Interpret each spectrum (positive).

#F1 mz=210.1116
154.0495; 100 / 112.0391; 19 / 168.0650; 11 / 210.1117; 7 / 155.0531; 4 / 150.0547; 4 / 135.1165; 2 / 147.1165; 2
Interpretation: Likely formula C11H15NO3 ([M+H]+, ion C11H16NO3+). It comes off at 4.0 min.

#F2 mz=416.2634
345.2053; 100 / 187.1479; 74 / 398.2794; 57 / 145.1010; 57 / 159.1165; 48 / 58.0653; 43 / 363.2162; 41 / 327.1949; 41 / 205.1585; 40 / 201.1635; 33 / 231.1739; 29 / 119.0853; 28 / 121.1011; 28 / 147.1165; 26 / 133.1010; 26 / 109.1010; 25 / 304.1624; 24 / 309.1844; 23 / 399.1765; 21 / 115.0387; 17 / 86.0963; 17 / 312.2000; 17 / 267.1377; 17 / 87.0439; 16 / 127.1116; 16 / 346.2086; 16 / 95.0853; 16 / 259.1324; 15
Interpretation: Main product ions: 363.2162 C21H31O5+, 345.2053 C21H29O4+, 327.1949 C21H27O3+, 187.1479 C14H19+, 159.1165 C12H15+, 145.1010 C11H13+. Tentative composition C21H38NO7+. It comes off at 4.1 min.

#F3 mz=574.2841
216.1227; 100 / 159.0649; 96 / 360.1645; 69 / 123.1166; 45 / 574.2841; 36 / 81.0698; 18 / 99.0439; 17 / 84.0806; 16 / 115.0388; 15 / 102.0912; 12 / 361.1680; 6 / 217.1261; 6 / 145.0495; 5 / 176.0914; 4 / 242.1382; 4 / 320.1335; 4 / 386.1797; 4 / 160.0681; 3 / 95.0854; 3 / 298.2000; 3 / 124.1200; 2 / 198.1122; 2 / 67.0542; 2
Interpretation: Tentative composition C27H44NO12+. It comes off at 4.0 min.

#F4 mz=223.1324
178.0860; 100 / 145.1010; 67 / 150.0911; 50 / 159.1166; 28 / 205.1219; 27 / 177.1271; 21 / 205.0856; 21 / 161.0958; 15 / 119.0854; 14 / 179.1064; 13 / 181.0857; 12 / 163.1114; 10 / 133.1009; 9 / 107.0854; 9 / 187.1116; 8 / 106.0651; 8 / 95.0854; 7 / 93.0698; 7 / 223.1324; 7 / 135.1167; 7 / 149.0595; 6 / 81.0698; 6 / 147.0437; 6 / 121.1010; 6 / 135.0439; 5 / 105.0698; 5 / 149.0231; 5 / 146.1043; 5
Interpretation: Likely formula C13H18O3 ([M+H]+, ion C13H19O3+). It comes off at 4.1 min.

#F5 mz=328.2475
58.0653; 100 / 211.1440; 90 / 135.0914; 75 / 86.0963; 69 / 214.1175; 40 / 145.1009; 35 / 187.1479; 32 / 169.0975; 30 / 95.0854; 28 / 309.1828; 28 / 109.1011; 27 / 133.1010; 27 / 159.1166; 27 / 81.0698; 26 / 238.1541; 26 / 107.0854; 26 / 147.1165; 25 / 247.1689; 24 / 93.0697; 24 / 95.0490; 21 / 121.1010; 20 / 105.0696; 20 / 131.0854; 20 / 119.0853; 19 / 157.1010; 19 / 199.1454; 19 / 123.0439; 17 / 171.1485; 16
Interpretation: Main product ions: 145.1009 C11H13+, 109.1011 C8H13+, 95.0854 C7H11+. Tentative composition C18H34NO4+. It comes off at 4.1 min.

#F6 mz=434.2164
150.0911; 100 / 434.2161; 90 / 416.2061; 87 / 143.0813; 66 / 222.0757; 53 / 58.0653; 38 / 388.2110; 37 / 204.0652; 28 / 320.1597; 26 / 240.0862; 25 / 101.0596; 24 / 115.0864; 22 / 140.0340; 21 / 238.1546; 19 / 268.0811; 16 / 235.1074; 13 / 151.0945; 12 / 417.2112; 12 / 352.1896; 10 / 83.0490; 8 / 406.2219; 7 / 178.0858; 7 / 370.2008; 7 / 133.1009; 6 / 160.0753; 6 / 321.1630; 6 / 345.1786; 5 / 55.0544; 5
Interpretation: Likely formula C23H31NO7 ([M+H]+, ion C23H32NO7+). It comes off at 4.0 min.

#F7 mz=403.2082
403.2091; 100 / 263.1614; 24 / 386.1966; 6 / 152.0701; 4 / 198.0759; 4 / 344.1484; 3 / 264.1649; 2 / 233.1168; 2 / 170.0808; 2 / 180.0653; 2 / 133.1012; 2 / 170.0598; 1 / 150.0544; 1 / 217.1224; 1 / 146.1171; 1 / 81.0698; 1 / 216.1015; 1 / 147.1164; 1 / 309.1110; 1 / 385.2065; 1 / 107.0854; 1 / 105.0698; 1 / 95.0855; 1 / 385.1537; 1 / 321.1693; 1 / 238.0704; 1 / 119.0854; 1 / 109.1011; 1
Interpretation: Likely formula C21H32O6 ([M+Na]+, ion C21H32NaO6+). A better scan would help confirm this. It comes off at 4.1 min.
Candidates for C21H32O6 [M+Na]+, with the chance of each: Tricycloalterfurene C, CC(=CC1CC2(C)OC3=C(CC2O1)C(=O)CCC3O)CCC(O)C(C)(C)O (0.11) | Tricycloalterfurene D, CC(=CC1CC2(C)OC3=C(CC2O1)C(=O)C(O)CC3)CCC(O)C(C)(C)O (0.11) | CC1CC(=O)C2=C(O1)OC1(C)CCC3(O)C(C)(C)C(O)CC(O)C3(C)C1C2 (0.05) | none of these (0.73)

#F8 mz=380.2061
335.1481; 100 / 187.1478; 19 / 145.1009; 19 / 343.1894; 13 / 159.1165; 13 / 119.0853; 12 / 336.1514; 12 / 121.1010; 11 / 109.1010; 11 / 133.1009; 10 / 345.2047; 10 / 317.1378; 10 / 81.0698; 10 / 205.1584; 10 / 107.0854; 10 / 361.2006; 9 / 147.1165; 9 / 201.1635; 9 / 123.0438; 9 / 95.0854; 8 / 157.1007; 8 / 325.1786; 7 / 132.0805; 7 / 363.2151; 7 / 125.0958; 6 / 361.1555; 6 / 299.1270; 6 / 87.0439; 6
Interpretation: Likely formula C20H26O6 ([M+NH4]+, ion C20H30NO6+). It comes off at 4.0 min.

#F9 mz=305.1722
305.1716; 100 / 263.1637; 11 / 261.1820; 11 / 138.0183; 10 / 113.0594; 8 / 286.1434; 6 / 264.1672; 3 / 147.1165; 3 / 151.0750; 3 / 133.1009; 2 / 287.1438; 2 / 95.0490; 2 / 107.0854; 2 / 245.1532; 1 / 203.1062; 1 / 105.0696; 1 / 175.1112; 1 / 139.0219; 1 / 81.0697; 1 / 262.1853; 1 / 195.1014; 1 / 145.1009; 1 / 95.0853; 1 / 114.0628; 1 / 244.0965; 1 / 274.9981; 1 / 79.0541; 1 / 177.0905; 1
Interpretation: Likely formula C16H26O4 ([M+Na]+, ion C16H26NaO4+). A better scan would help confirm this. It comes off at 4.1 min.

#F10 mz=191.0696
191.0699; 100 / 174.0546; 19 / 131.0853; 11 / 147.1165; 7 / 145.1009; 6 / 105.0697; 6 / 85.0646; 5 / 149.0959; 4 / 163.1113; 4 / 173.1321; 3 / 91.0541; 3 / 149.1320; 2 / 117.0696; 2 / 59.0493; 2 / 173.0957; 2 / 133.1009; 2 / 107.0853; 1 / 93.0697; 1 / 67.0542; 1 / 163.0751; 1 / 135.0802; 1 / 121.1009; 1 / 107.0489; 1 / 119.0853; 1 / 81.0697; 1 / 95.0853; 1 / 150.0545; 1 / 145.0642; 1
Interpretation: Tentative composition C11H11O3+. A better scan would help confirm this. It comes off at 4.0 min.

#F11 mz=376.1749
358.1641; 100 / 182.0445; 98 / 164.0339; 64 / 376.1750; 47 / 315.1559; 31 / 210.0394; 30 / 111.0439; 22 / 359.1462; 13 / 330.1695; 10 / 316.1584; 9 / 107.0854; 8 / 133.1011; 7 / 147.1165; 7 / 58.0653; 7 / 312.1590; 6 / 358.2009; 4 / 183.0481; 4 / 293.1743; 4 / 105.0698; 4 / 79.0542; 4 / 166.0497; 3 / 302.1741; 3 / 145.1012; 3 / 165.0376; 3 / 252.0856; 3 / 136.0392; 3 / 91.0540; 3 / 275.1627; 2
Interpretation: Peaks explained: 358.1641 C20H24NO5+, 210.0394 C9H8NO5+, 182.0445 C8H8NO4+, 164.0339 C8H6NO3+. [M+H]+ of C20H25NO6; a weak lead is CC1C=CC2CCCCC2C1C(=O)C1(O)C(=O)N2CCC3C(=O)OC1C32O or something close to it. It comes off at 4.1 min.
Candidates for C20H25NO6 [M+H]+, with the chance of each: CC1C=CC2CCCCC2C1C(=O)C1(O)C(=O)N2CCC3C(=O)OC1C32O (0.26) | none of these (0.74)

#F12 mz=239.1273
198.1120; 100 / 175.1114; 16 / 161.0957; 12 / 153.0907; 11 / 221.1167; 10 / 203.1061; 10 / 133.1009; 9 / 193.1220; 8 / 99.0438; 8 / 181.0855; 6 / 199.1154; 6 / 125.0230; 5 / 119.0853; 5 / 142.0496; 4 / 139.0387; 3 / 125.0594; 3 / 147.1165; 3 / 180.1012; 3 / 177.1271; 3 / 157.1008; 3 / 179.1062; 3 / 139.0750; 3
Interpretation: Fragments: 221.1167 C13H17O3+, 175.1114 C12H15O+, 161.0957 C11H13O+, 153.0907 C9H13O2+. Likely formula C13H18O4 ([M+H]+, ion C13H19O4+). Some main peaks are unassigned, so the spectrum may be mixed. It comes off at 4.0 min.

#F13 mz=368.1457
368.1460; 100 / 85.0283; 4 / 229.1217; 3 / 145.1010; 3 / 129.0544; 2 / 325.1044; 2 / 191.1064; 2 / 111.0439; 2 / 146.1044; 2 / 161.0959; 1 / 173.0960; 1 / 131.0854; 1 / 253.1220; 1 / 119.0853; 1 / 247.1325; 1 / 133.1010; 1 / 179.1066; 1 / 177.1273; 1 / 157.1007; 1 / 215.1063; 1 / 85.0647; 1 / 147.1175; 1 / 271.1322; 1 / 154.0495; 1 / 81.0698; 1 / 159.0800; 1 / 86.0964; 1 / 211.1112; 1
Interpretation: Likely formula C19H23NO5 ([M+Na]+, ion C19H23NNaO5+). This ion alone may not settle the call. It comes off at 4.1 min.

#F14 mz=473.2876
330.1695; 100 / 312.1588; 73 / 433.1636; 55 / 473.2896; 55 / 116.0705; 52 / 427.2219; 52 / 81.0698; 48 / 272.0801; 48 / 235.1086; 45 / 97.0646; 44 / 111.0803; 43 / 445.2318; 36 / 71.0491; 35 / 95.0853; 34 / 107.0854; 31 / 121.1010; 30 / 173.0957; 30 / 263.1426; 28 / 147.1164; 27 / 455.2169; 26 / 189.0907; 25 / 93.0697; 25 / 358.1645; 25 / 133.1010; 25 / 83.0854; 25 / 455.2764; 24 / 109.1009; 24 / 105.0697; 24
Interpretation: Losses from the precursor: H2O to 455.2764. Fragments with one fitting formula: 116.0705 C5H10NO2+, 111.0803 C7H11O+, 107.0854 C8H11+, 97.0646 C6H9O+, 95.0853 C7H11+, 93.0697 C7H9+, 81.0698 C6H9+, 71.0491 C4H7O+. It comes off at 4.1 min.

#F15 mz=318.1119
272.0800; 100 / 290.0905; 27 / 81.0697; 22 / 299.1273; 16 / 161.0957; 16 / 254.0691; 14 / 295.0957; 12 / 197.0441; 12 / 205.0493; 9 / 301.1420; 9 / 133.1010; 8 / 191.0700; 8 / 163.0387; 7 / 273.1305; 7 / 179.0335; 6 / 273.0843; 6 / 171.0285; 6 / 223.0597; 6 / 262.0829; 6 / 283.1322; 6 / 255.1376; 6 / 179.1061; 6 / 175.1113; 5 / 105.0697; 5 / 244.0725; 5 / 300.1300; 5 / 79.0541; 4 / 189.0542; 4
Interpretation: Fragments with one fitting formula: 171.0285 C7H7O5+, 105.0697 C8H9+, 81.0697 C6H9+. It comes off at 4.0 min.

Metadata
Source: Alternaria
Acquired on: Q Exactive
Time: 3 weeks
Material: fungal culture extract
Extract: ethyl acetate
Method: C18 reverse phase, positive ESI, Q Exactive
Project: Chemical and Genetic Fungal Diversity
Tags: LCMS, ALTERNARIA
MassIVE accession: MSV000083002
